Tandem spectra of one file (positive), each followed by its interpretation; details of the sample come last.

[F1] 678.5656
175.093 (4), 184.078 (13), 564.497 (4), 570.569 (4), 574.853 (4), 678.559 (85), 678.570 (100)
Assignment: Best ion formula, uncertain: C37H78N2O6P+. The selected precursor is its M+1 isotope peak. Eluted at 476 s.

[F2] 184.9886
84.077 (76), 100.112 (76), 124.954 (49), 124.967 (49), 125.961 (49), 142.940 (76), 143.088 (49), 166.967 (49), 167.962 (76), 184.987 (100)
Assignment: Likely inorganic or metal-containing ion. Estimated probability 0.65. Eluted at 1034 s.

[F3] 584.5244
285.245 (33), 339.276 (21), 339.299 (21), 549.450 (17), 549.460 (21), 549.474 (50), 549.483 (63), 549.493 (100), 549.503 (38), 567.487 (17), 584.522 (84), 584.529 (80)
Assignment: Best ion formula, uncertain: C35H70NO5+. A better scan would help confirm this. Eluted at 726 s.

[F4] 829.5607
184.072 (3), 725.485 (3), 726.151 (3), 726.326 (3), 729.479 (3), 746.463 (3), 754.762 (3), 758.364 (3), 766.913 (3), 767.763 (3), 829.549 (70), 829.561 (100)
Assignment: Best ion formula, uncertain: C48H79NO8P+. The selected precursor is its M+1 isotope peak. Eluted at 418 s.

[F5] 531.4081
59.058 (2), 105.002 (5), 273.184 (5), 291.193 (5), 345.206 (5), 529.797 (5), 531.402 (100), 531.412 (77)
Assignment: Likely formula C30H58O5S ([M+H]+, ion C30H59O5S+). Eluted at 440 s.

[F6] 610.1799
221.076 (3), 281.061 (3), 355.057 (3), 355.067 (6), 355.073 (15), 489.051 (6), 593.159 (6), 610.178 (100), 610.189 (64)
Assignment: Likely siloxane background ion. A better scan would help confirm this. Estimated probability 0.93. Eluted at 1091 s.

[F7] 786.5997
184.073 (8, C5H15NO4P+), 784.156 (2), 786.595 (100, C44H85NO8P+ (precursor))
Assignment: Best ion formula, uncertain: C44H85NO8P+. Estimated probability 0.78. Eluted at 681 s.

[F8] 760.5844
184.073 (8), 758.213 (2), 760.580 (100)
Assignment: Tentatively the lipid PC 34:1 (C42H82NO8P, [M+H]+). Eluted at 653 s.

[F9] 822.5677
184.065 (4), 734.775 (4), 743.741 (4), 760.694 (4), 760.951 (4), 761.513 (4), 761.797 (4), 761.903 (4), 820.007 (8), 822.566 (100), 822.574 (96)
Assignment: Best ion formula, uncertain: C46H81NO9P+. A better scan would help confirm this. Eluted at 436 s.

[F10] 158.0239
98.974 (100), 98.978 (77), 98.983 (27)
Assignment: Likely inorganic or metal-containing ion. Estimated probability 0.65. Eluted at 1181 s.

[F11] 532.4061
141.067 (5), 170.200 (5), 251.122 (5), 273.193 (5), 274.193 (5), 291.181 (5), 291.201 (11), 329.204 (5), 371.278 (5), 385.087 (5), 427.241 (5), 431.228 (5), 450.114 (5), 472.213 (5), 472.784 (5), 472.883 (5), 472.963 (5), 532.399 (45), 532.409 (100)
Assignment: Best ion formula, uncertain: C30H59O5S+. The selected precursor is its M+1 isotope peak. Eluted at 440 s.

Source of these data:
Organism: Homo sapiens
Preparation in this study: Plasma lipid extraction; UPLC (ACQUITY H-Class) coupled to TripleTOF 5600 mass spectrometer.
Clinical group: cervical cancer
Material: plasma
Dataset: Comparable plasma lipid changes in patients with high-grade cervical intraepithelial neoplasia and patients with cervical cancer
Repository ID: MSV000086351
